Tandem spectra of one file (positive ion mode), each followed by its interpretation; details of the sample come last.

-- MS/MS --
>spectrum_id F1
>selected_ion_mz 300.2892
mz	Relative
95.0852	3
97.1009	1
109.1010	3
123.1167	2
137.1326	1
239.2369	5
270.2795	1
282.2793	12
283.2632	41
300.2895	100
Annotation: Likely Palmitoylethanolamide, CCCCCCCCCCCCCCCC(=O)NCCO or a close isomer (C18H37NO2, [M+H]+). Likely class: Organonitrogen compounds. (p = 0.74). RT = 1347 s.
Peak assignments: 95.0852 C7H11+; 109.1010 C8H13+ (C10H25NO2 lost); 123.1167 C9H15+ (C9H23NO2 lost); 239.2369 C16H31O+ (C2H7NO lost); 282.2793 C18H36NO+ (H2O lost); 283.2632 C18H35O2+ (NH3 lost); 300.2895 C18H38NO2+ (precursor)
Ranked candidates for C18H37NO2 [M+H]+: Palmitoylethanolamide, CCCCCCCCCCCCCCCC(=O)NCCO 74%; 2-aminoethyl hexadecanoate, CCCCCCCCCCCCCCCC(=O)OCCN 4%; none of these 22%

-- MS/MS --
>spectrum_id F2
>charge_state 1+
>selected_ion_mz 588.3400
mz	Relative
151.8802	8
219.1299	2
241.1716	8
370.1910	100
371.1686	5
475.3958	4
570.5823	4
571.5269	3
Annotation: Likely CC(C)(C)c1cc(Cn2c(=O)[nH]c(=O)n(Cc3cc(C(C)(C)C)c(O)c(C(C)(C)C)c3)c2=O)cc(C(C)(C)C)c1O (C33H47N3O5, [M+Na]+). Likely class: Benzene and substituted derivatives. A better scan would help confirm this. (p = 0.71). RT = 1350 s.
Peak assignments: 370.1910 C24H27NaO2+•
Ranked candidates for C33H47N3O5 [M+Na]+: CC(C)(C)c1cc(Cn2c(=O)[nH]c(=O)n(Cc3cc(C(C)(C)C)c(O)c(C(C)(C)C)c3)c2=O)cc(C(C)(C)C)c1O 71%; none of these 29%

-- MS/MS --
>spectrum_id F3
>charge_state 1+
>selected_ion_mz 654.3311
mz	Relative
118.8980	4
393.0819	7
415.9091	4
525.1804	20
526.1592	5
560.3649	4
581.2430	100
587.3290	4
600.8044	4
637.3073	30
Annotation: Ion formula probably C33H54NO8P2+. (p = 0.58). RT = 1352 s.
Peak assignments: 525.1804 C25H35O8P2+ (C8H19N lost); 581.2430 C29H43O8P2+ (C4H11N lost); 637.3073 C33H51O8P2+ (NH3 lost)
Ranked candidates for C33H50O8P2 [M+NH4]+: CC(C)(C)c1ccc(OP2(=O)OCC3(CO2)COP(=O)(Oc2ccc(C(C)(C)C)cc2C(C)(C)C)OC3)c(C(C)(C)C)c1 33%; none of these 67%

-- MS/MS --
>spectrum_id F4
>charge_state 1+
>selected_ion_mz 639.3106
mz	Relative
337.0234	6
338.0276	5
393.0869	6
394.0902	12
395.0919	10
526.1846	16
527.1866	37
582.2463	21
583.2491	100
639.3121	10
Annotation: Losses from the precursor: C4H8 to 583.2491. Candidate ion formulas, none certain: C31H47N2O12+ (69% of fragment height). RT = 1353 s

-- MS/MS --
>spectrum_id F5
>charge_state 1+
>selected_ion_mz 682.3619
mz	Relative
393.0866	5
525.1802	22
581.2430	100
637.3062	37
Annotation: Losses from the precursor: C2H7N to 637.3062. Candidate ion formulas, none certain: C35H56NO10S+ (100% of fragment height); C31H56NO15+ (95% of fragment height). RT = 1356 s

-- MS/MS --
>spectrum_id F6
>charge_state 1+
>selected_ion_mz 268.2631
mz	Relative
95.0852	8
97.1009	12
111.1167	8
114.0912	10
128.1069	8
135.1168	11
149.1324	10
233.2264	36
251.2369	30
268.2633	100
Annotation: Tentatively the lipid FA 17:1 amide (C17H33NO, [M+H]+). (p = 0.59). RT = 1363 s.
Peak assignments: 95.0852 C7H11+ (C10H23NO lost); 97.1009 C7H13+ (C10H21NO lost); 111.1167 C8H15+ (C9H19NO lost); 114.0912 C6H12NO+ (C11H22 lost); 128.1069 C7H14NO+ (C10H20 lost); 135.1168 C10H15+ (C7H19NO lost); 233.2264 C17H29+ (H2O + NH3 lost); 251.2369 C17H31O+ (NH3 lost); 268.2633 C17H34NO+ (precursor)

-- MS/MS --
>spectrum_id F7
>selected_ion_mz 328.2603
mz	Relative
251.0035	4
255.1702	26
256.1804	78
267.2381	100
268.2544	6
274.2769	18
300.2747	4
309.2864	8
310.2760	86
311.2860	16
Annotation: Composition C20H35NNaO+; not identified further. Another ion of the same compound would help confirm this. RT = 1375 s

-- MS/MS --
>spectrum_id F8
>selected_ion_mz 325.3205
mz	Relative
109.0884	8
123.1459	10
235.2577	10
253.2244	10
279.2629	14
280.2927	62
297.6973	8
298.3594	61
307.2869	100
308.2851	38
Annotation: Ion formula probably C20H41N2O+. A better scan would help confirm this. RT = 1378 s

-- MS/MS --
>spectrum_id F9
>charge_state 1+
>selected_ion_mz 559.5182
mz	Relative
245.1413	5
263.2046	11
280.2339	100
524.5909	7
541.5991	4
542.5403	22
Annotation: Ion formula probably C36H67N2O2+. A better scan would help confirm this. Some main peaks are unassigned, so the spectrum may be mixed. RT = 1380 s

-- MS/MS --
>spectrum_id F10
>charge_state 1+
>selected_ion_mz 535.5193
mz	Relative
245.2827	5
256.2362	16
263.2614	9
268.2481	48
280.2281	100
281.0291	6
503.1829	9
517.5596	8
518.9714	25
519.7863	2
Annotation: Ion formula probably C34H67N2O2+. Another ion of the same compound would help confirm this. (p = 0.55). RT = 1380 s.
Peak assignments: 280.2281 C17H30NO2+

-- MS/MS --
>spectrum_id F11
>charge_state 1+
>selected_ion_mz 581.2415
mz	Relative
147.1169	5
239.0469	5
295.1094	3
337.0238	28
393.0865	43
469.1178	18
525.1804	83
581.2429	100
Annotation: Losses from the precursor: C4H8 to 525.1804. By mass alone: 147.1169 C11H15+. Candidate ion formulas, none certain: C29H43O8P2+ (97% of fragment height); C23H42NaO15+ (97% of fragment height). RT = 1385 s

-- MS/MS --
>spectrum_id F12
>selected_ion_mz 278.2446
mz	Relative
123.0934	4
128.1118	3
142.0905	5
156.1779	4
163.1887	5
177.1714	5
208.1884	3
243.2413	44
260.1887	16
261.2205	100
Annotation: Ion formula probably C16H33NNaO+. Another ion of the same compound would help confirm this. RT = 1396 s

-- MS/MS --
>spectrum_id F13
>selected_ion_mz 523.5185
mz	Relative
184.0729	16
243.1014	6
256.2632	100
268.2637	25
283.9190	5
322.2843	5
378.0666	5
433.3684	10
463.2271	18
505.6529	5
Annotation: [M+H]+ of C33H66N2O2; a weak lead is N-[(hexadecanoylamino)methyl]hexadecanamide, CCCCCCCCCCCCCCCC(=O)NCNC(=O)CCCCCCCCCCCCCCC or something close to it. A better scan would help confirm this. (p = 0.52). RT = 1397 s.
Peak assignments: 256.2632 C16H34NO+; 268.2637 C17H34NO+
Ranked candidates for C33H66N2O2 [M+H]+: N-[(hexadecanoylamino)methyl]hexadecanamide, CCCCCCCCCCCCCCCC(=O)NCNC(=O)CCCCCCCCCCCCCCC 52%; none of these 48%

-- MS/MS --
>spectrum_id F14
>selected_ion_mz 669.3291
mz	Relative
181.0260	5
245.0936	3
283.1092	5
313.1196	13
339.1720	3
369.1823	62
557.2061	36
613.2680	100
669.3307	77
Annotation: Losses from the precursor: C4H8 to 613.2680. Candidate ion formulas, none certain: C41H46N2NaO5+ (100% of fragment height). If right, neutral C41H46N2O5, [M+Na]+. Under C41H46N2NaO5+: main product ions: 613.2680 C37H38N2NaO5+, 557.2061 C33H30N2NaO5+, 369.1823 C24H26NaO2+, 313.1196 C20H18NaO2+, 283.1092 C19H16NaO+, 181.0260 C10H6NaO2+. RT = 1403 s

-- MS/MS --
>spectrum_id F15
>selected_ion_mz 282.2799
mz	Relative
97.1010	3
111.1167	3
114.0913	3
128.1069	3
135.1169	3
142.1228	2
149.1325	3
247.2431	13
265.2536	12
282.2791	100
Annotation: Composition C18H36NO+; not identified further. A better scan would help confirm this. (p = 0.92). RT = 1406 s.
Peak assignments: 97.1010 C7H13+ (C11H23NO lost); 111.1167 C8H15+ (C10H21NO lost); 114.0913 C6H12NO+ (C12H24 lost); 128.1069 C7H14NO+ (C11H22 lost); 135.1169 C10H15+ (C8H21NO lost); 142.1228 C8H16NO+ (C10H20 lost); 149.1325 C11H17+ (C7H19NO lost); 282.2791 C18H36NO+ (precursor)

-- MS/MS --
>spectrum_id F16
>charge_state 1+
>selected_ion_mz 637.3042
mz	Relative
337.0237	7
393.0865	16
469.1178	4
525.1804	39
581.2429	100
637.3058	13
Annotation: Losses from the precursor: C4H8 to 581.2429. Candidate ion formulas, none certain: C27H50NaO15+ (100% of fragment height); C29H49O15+ (96% of fragment height). RT = 1410 s

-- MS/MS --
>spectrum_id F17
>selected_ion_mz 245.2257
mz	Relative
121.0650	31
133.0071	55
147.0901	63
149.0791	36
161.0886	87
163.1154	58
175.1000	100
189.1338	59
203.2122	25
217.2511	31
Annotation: Ion formula probably C18H29+. A better scan would help confirm this. Some main peaks are unassigned, so the spectrum may be mixed. RT = 1412 s

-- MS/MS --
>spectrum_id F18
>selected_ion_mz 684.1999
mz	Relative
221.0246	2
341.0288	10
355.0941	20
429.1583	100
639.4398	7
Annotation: Likely siloxane background ion. A better scan would help confirm this. (p = 0.93). RT = 1414 s

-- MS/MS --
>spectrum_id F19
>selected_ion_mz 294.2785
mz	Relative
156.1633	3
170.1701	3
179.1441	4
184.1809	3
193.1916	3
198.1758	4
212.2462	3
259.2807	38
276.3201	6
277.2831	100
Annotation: Composition C19H36NO+; not identified further. A better scan would help confirm this. Some main peaks are unassigned, so the spectrum may be mixed. RT = 1415 s

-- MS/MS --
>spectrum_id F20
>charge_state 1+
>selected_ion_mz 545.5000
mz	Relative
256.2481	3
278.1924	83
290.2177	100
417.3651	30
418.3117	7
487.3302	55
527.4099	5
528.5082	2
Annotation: Ion formula probably C33H66N2NaO2+. Another ion of the same compound would help confirm this. Some main peaks are unassigned, so the spectrum may be mixed. RT = 1420 s

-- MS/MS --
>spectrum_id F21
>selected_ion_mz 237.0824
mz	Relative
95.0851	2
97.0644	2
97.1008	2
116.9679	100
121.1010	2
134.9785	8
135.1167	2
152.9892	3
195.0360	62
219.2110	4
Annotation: Reads as calcium adduct ion (CaC8H21O3S+). (p = 0.93). RT = 1423 s

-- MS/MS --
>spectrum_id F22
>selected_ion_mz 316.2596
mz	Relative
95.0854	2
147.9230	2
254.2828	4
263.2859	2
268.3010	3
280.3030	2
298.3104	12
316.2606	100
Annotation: Ion formula probably C19H35NNaO+. Another ion of the same compound would help confirm this. RT = 1428 s

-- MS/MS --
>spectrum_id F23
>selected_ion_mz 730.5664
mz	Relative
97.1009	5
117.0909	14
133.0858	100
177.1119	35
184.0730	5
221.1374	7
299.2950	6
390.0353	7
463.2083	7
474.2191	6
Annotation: [M+NH4]+ of C37H76O12; a weak lead is CCCCCCCCCCCCCCCOCCOCCOCCOCCOCCOCCOCCOCCOCCOCCOCCO or something close to it. Likely class: Organooxygen compounds. (p = 0.53). RT = 1435 s.
Peak assignments: 97.1009 C7H13+; 117.0909 C6H13O2+; 133.0858 C6H13O3+; 177.1119 C8H17O4+; 221.1374 C10H21O5+; 299.2950 C19H39O2+
Ranked candidates for C37H76O12 [M+NH4]+: CCCCCCCCCCCCCCCOCCOCCOCCOCCOCCOCCOCCOCCOCCOCCOCCO 53%; none of these 47%

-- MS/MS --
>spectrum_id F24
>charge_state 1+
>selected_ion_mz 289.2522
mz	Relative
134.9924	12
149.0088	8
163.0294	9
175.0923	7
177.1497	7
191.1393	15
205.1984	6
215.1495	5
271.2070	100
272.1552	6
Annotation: Composition C20H33O+; not identified further. A better scan would help confirm this. Some main peaks are unassigned, so the spectrum may be mixed. RT = 1445 s

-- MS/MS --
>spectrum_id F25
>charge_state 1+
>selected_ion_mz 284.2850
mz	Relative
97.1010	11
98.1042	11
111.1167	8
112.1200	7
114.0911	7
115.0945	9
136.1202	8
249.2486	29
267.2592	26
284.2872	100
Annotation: Losses from the precursor: NH3 to 267.2592, H2O + NH3 to 249.2486. RT = 1448 s

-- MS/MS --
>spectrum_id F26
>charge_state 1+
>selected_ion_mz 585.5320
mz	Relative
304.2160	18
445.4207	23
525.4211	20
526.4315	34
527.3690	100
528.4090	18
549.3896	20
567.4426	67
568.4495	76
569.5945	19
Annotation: Ion formula probably C36H70N2NaO2+. Another ion of the same compound would help confirm this. Some main peaks are unassigned, so the spectrum may be mixed. RT = 1449 s

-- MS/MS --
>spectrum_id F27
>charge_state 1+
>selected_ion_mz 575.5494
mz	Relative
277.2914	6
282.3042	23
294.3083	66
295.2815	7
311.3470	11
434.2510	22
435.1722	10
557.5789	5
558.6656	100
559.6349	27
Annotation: Composition C37H71N2O2+; not identified further. A better scan would help confirm this. Some main peaks are unassigned, so the spectrum may be mixed. RT = 1453 s

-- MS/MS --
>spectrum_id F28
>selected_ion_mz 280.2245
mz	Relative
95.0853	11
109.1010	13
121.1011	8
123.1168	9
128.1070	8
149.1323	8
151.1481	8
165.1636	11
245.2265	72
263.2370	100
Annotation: By mass alone: 128.1070 C7H14NO+. RT = 1459 s

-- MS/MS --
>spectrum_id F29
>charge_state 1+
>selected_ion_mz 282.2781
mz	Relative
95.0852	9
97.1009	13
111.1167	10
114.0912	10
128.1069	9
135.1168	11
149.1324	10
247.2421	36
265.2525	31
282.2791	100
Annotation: Tentatively the lipid FA 18:1 amide (C18H35NO, [M+H]+). (p = 0.61). RT = 1463 s.
Peak assignments: 95.0852 C7H11+ (C11H25NO lost); 97.1009 C7H13+ (C11H23NO lost); 111.1167 C8H15+ (C10H21NO lost); 114.0912 C6H12NO+ (C12H24 lost); 128.1069 C7H14NO+ (C11H22 lost); 135.1168 C10H15+ (C8H21NO lost); 149.1324 C11H17+ (C7H19NO lost); 247.2421 C18H31+ (H2O + NH3 lost); 265.2525 C18H33O+ (NH3 lost); 282.2791 C18H36NO+ (precursor)

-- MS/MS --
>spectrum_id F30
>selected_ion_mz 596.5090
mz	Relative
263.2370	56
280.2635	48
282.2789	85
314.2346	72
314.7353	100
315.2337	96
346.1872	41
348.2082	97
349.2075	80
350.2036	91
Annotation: No confident match or formula. RT = 1472 s

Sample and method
Organism: Homo sapiens
Instrument: LTQ Orbitrap Velos
Run details: method: lipidomics, positive mode; material: Calu-3 2B4 cells; time: 12 hours; treatment: MERS-CoV delta16 mutant infection
Title: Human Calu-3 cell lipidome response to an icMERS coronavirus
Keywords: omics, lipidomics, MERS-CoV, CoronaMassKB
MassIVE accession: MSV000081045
